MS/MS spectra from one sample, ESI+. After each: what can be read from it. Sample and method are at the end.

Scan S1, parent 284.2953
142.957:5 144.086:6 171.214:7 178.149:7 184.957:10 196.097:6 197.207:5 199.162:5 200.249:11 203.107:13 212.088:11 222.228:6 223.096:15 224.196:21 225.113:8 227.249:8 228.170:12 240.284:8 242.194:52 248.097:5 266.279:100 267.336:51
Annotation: Best ion formula, uncertain: C18H38NO+. Some main peaks are unassigned, so the spectrum may be mixed. RT = 27.5 min

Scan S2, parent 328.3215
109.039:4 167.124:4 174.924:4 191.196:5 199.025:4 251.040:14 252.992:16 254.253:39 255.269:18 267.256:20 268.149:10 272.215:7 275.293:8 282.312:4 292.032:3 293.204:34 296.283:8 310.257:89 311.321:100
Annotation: Best ion formula, uncertain: C20H42NO2+. Some main peaks are unassigned, so the spectrum may be mixed. RT = 27.5 min

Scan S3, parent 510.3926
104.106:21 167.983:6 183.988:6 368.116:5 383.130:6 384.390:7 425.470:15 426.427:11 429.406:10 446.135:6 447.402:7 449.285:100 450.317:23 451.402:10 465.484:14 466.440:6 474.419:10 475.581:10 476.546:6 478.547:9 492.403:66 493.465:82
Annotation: Best ion formula, uncertain: C26H57NO6P+. Some main peaks are unassigned, so the spectrum may be mixed. RT = 27.5 min

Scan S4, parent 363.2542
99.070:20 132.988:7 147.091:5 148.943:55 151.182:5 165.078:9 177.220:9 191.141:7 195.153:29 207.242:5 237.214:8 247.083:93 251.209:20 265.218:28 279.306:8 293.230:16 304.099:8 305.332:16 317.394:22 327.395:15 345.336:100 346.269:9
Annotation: Composition C22H35O4+; not identified further. A better scan would help confirm this. Some main peaks are unassigned, so the spectrum may be mixed. RT = 27.6 min

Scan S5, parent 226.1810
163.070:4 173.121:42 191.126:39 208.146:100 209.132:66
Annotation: Composition C13H24NO2+; not identified further. A better scan would help confirm this. RT = 27.6 min

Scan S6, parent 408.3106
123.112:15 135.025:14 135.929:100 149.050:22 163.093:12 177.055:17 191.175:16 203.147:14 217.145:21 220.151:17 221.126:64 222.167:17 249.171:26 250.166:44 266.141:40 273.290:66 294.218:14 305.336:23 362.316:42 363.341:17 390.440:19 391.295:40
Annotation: Best ion formula, uncertain: C24H42NO4+. A better scan would help confirm this. Some main peaks are unassigned, so the spectrum may be mixed. RT = 27.7 min

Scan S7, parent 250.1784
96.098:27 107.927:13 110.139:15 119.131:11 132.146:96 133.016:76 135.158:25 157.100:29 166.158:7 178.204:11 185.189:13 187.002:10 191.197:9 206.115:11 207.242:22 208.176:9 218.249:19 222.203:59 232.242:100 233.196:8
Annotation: Composition C13H25NNaO2+; not identified further. Another ion of the same compound would help confirm this. Some main peaks are unassigned, so the spectrum may be mixed. RT = 27.8 min

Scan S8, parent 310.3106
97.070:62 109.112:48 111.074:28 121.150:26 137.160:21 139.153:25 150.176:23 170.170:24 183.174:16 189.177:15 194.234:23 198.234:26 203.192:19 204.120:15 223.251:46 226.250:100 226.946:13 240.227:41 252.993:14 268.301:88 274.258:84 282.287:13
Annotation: Best ion formula, uncertain: C20H40NO+. A better scan would help confirm this. Some main peaks are unassigned, so the spectrum may be mixed. RT = 27.9 min

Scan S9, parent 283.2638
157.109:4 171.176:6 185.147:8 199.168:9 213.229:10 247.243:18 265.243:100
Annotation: Best ion formula, uncertain: C18H35O2+. Some main peaks are unassigned, so the spectrum may be mixed. RT = 28.0 min

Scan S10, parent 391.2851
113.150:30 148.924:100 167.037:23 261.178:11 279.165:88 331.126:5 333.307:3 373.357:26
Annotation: Best ion formula, uncertain: C24H39O4+. Some main peaks are unassigned, so the spectrum may be mixed. RT = 28.1 min

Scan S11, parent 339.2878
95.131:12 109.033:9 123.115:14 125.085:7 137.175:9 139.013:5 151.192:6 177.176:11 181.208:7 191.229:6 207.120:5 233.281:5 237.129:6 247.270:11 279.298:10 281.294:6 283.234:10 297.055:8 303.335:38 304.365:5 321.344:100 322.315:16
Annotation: Composition C19H40NaO3+; not identified further. Another ion of the same compound would help confirm this. Some main peaks are unassigned, so the spectrum may be mixed. RT = 28.2 min

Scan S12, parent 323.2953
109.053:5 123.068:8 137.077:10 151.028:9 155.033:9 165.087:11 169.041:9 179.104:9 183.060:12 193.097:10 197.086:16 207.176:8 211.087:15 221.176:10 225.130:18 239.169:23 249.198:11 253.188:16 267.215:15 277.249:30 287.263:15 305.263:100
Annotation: Composition C21H39O2+; not identified further. A better scan would help confirm this. Some main peaks are unassigned, so the spectrum may be mixed. RT = 28.2 min

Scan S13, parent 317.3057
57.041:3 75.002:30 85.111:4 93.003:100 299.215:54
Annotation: Best ion formula, uncertain: C19H41O3+. Some main peaks are unassigned, so the spectrum may be mixed. RT = 28.2 min

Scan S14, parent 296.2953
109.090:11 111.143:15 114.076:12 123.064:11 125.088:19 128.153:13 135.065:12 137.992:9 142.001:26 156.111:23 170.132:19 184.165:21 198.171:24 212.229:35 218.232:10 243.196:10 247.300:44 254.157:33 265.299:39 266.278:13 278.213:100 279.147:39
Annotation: Composition C19H38NO+; not identified further. A better scan would help confirm this. Some main peaks are unassigned, so the spectrum may be mixed. RT = 28.3 min

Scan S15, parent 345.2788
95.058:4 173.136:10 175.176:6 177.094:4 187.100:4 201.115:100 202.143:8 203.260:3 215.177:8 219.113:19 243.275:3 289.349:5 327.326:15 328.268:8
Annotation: Best ion formula, uncertain: C23H37O2+. A better scan would help confirm this. Some main peaks are unassigned, so the spectrum may be mixed. RT = 28.4 min

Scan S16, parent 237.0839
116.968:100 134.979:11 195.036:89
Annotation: Reads as calcium adduct ion (CaC8H21O3S+). Estimated probability 0.93. RT = 28.4 min

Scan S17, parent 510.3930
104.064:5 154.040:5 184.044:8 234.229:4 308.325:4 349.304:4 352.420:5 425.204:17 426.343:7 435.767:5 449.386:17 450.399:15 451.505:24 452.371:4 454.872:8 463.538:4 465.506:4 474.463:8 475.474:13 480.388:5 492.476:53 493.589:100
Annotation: Best ion formula, uncertain: C26H57NO6P+. Some main peaks are unassigned, so the spectrum may be mixed. RT = 28.5 min

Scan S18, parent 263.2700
104.992:5 132.139:100[C7H18NO+]
Annotation: Best ion formula, uncertain: C14H35N2O2+. Estimated probability 0.74. RT = 28.6 min

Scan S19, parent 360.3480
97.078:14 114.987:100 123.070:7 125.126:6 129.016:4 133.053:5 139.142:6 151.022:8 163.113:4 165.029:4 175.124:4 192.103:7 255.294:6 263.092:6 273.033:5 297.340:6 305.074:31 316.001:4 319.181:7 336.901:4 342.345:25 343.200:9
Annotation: Best ion formula, uncertain: C21H46NO3+. Some main peaks are unassigned, so the spectrum may be mixed. RT = 28.7 min

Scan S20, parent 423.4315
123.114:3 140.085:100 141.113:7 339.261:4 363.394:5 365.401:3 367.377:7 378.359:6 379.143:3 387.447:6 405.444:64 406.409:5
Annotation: Best ion formula, uncertain: C27H55N2O+. A better scan would help confirm this. Some main peaks are unassigned, so the spectrum may be mixed. RT = 28.7 min

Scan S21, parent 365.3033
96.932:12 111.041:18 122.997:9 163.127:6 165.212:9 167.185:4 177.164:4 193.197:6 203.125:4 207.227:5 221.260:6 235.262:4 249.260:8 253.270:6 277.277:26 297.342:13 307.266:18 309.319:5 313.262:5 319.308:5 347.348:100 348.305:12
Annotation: Best ion formula, uncertain: C21H42NaO3+. Another ion of the same compound would help confirm this. Some main peaks are unassigned, so the spectrum may be mixed. RT = 29.0 min

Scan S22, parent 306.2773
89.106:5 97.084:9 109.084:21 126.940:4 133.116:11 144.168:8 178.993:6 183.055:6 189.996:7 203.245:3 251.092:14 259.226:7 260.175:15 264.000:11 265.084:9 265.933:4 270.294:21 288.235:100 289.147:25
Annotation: Best ion formula, uncertain: C18H37NNaO+. Another ion of the same compound would help confirm this. Some main peaks are unassigned, so the spectrum may be mixed. RT = 29.0 min

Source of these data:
Sample origin: Homo sapiens
MS platform: LTQ Orbitrap Velos
Study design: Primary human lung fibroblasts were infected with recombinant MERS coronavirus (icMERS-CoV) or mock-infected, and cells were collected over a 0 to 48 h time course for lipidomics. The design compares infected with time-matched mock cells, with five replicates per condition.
Sample metadata: method: lipidomics LC-MS/MS, positive mode, HSS T3, LTQ Orbitrap Velos; treatment: icMERS-CoV infection; material: primary lung fibroblasts; time: 48 h
Project: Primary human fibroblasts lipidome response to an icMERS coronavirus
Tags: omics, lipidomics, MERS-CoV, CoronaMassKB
